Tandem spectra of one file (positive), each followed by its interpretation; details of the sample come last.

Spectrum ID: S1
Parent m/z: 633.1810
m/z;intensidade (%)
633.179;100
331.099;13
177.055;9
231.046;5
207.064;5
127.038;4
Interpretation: Best ion formula, uncertain: C28H34NaO15+. (p = 0.51). Observed at 249 s.
Peaks:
  m/z 633.179 C28H34NaO15+ precursor
  m/z 231.046 C7H12NaO7+
  m/z 177.055 C10H9O3+
  m/z 127.038 C6H7O3+
Ranked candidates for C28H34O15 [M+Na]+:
  Hesperidin, COc1ccc(C2CC(=O)c3c(O)cc(OC4OC(COC5OC(C)C(O)C(O)C5O)C(O)C(O)C4O)cc3O2)cc1O 0.38
  something else 0.62

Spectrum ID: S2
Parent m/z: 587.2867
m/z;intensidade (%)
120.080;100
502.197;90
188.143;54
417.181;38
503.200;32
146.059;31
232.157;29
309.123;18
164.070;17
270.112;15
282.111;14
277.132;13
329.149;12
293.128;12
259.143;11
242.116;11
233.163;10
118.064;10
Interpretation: Likely formula C33H38N4O6 ([M+H]+, ion C33H39N4O6+). Class: Carboxylic acids and derivatives. (p = 0.86). Observed at 252 s.
Peaks:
  m/z 502.197 C28H28N3O6+
  m/z 309.123 C18H17N2O3+
  m/z 293.128 C18H17N2O2+
  m/z 282.111 C17H16NO3+
  m/z 277.132 C18H17N2O+
  m/z 270.112 C16H16NO3+
  m/z 259.143 C15H19N2O2+
  m/z 242.116 C15H16NO2+
  m/z 188.143 C13H18N+
  m/z 164.070 C9H10NO2+
  m/z 146.059 C9H8NO+
  m/z 120.080 C8H10N+
  m/z 118.064 C8H8N+

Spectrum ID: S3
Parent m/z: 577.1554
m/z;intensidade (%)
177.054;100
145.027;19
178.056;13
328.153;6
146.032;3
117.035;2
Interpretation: Best ion formula, uncertain: C27H29O14+. (p = 0.63). Observed at 253 s.
Peaks:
  m/z 177.054 C10H9O3+
  m/z 145.027 C9H5O2+

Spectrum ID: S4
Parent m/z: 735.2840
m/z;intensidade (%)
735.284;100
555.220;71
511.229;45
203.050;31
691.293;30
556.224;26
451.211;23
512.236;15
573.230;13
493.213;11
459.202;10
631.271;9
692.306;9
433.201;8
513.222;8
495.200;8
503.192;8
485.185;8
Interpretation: [M+Na]+ of C34H48O16; a weak lead is Nomilinic acid glycoside, CC(=O)OC(CC(=O)O)C1(C)C(C(C)(C)O)CC(=O)C2(C)C1CCC(C)(C(OC1OC(CO)C(O)C(O)C1O)c1ccoc1)C21OC1C(=O)O or something close to it. (p = 0.52). Observed at 257 s.
Peaks:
  m/z 735.284 C34H48NaO16+ precursor
  m/z 691.293 C33H48NaO14+
  m/z 555.220 C28H36NaO10+
  m/z 513.222 C32H33O6+
Ranked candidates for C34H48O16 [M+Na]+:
  Nomilinic acid glycoside, CC(=O)OC(CC(=O)O)C1(C)C(C(C)(C)O)CC(=O)C2(C)C1CCC(C)(C(OC1OC(CO)C(O)C(O)C1O)c1ccoc1)C21OC1C(=O)O 0.15
  something else 0.85

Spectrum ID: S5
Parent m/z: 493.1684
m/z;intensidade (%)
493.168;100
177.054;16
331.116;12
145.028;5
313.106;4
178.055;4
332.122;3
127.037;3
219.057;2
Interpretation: Best ion formula, uncertain: C24H29O11+. This ion alone may not settle the call. (p = 0.60). Observed at 265 s.
Peaks:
  m/z 493.168 C24H29O11+ precursor
  m/z 331.116 C18H19O6+
  m/z 313.106 C18H17O5+
  m/z 177.054 C10H9O3+
  m/z 145.028 C9H5O2+
  m/z 127.037 C6H7O3+

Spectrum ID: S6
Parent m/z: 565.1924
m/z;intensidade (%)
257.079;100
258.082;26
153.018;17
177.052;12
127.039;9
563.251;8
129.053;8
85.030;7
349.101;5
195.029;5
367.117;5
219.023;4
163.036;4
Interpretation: [M+H]+ of C27H32O13; a weak lead is CC1OC(OCC2OC(Oc3cc(O)c4c(c3)OC(c3ccccc3)CC4=O)C(O)C(O)C2O)C(O)C(O)C1O or something close to it. Class: Flavonoids. (p = 0.52). Observed at 270 s.
Peaks:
  m/z 367.117 C21H19O6+
  m/z 257.079 C15H13O4+
  m/z 195.029 C9H7O5+
  m/z 153.018 C7H5O4+
  m/z 129.053 C6H9O3+
  m/z 127.039 C6H7O3+
  m/z 85.030 C4H5O2+
Ranked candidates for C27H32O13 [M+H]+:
  CC1OC(OCC2OC(Oc3cc(O)c4c(c3)OC(c3ccccc3)CC4=O)C(O)C(O)C2O)C(O)C(O)C1O 0.24
  Pinocembrin 7-rhamnosylglucoside, CC1OC(OC2C(Oc3cc(O)c4c(c3)OC(c3ccccc3)CC4=O)OC(CO)C(O)C2O)C(O)C(O)C1O 0.17
  CC1OC(OC2C(O)C(CO)OC(Oc3cc(O)c4c(c3)OC(c3ccccc3)CC4=O)C2O)C(O)C(O)C1O 0.04
  something else 0.55

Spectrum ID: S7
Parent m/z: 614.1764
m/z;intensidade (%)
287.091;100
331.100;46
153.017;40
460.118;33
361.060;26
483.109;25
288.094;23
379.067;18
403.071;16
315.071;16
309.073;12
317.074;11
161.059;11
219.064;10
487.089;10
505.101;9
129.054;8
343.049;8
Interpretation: Candidate ion formulas, none certain: C26H32NO16+ (97% of fragment height). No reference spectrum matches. Observed at 273 s.

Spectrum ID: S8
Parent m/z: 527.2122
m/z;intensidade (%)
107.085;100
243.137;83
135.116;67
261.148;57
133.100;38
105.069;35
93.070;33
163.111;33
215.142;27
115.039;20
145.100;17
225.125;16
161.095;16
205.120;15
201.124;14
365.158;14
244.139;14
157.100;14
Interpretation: Best ion formula, uncertain: C25H35O12+. (p = 0.70). Observed at 275 s.
Peaks:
  m/z 365.158 C19H25O7+
  m/z 261.148 C16H21O3+
  m/z 243.137 C16H19O2+
  m/z 225.125 C16H17O+
  m/z 215.142 C15H19O+
  m/z 205.120 C13H17O2+
  m/z 163.111 C11H15O+
  m/z 161.095 C11H13O+
  m/z 157.100 C12H13+
  m/z 145.100 C11H13+
  m/z 135.116 C10H15+
  m/z 133.100 C10H13+
  m/z 115.039 C5H7O3+
  m/z 107.085 C8H11+
  m/z 105.069 C8H9+
  m/z 93.070 C7H9+

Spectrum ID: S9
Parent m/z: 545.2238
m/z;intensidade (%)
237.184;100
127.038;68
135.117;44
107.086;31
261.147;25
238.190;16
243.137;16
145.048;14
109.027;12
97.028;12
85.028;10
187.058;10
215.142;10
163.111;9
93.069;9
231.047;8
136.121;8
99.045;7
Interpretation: Likely formula C25H36O13 ([M+H]+, ion C25H37O13+). (p = 0.82). Observed at 276 s.
Peaks:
  m/z 261.147 C16H21O3+
  m/z 243.137 C16H19O2+
  m/z 237.184 C15H25O2+
  m/z 231.047 C9H11O7+
  m/z 215.142 C15H19O+
  m/z 187.058 C8H11O5+
  m/z 163.111 C11H15O+
  m/z 145.048 C6H9O4+
  m/z 135.117 C10H15+
  m/z 127.038 C6H7O3+
  m/z 109.027 C6H5O2+
  m/z 107.086 C8H11+
  m/z 99.045 C5H7O2+
  m/z 97.028 C5H5O2+
  m/z 93.069 C7H9+
  m/z 85.028 C4H5O2+

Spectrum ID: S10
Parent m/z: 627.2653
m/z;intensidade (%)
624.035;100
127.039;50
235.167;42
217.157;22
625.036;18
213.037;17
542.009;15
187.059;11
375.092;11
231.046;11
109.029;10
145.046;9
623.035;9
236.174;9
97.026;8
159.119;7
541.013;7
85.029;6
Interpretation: Likely formula C30H42O14 ([M+H]+, ion C30H43O14+). (p = 0.77). Observed at 283 s.
Peaks:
  m/z 375.092 C15H19O11+
  m/z 235.167 C15H23O2+
  m/z 217.157 C15H21O+
  m/z 213.037 C9H9O6+
  m/z 187.059 C8H11O5+
  m/z 127.039 C6H7O3+
  m/z 109.029 C6H5O2+
  m/z 85.029 C4H5O2+

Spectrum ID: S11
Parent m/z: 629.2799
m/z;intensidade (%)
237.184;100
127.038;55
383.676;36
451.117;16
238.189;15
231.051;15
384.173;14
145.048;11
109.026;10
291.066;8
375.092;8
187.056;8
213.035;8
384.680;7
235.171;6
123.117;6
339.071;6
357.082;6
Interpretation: Likely formula C30H44O14 ([M+H]+, ion C30H45O14+). (p = 0.82). Observed at 289 s.
Peaks:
  m/z 375.092 C15H19O11+
  m/z 357.082 C15H17O10+
  m/z 339.071 C15H15O9+
  m/z 291.066 C18H11O4+
  m/z 237.184 C15H25O2+
  m/z 235.171 C15H23O2+
  m/z 231.051 C9H11O7+
  m/z 145.048 C6H9O4+
  m/z 127.038 C6H7O3+
  m/z 123.117 C9H15+
  m/z 109.026 C6H5O2+

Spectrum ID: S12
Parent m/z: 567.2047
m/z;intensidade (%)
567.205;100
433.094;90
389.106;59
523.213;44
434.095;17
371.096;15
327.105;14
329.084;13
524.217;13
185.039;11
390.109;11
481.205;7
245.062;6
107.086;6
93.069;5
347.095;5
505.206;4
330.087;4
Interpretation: Losses from the precursor: CO2 to 523.213. Low-mass fragments fit 107.086 C8H11+. No confident formula. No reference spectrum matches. Observed at 301 s.

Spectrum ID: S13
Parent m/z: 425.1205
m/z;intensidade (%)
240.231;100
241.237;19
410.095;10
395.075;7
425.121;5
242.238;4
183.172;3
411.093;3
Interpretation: Ion formula C21H22NaO8+; adduct and structure open. This scan alone may not settle the call. Much of the strong signal is not assigned to this ion. Observed at 340 s.

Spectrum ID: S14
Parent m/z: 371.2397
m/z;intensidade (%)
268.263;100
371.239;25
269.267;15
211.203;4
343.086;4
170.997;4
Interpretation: Best ion formula, uncertain: C18H36NaO6+. This spectrum alone may not be enough to confirm it. Observed at 380 s.

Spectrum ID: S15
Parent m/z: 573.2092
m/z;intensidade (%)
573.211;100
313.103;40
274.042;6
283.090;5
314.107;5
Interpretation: Likely formula C31H34O9 ([M+Na]+, ion C31H34NaO9+). This scan alone may not settle the call. (p = 0.86). Observed at 427 s.

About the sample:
Source given for the study: food metagenome
Instrument: maXis
Preparation in this study: Standard ethanol extraction of food; C18 reversed-phase UHPLC, Bruker maXis Impact QTOF, positive polarity LC-MS/MS.
Sample metadata: method: C18 UHPLC, positive mode, maXis Impact; material: Orange_raw; extract: ethanol
Dataset: GFOP - Food - plate26 fruit/veg mixed
Accession: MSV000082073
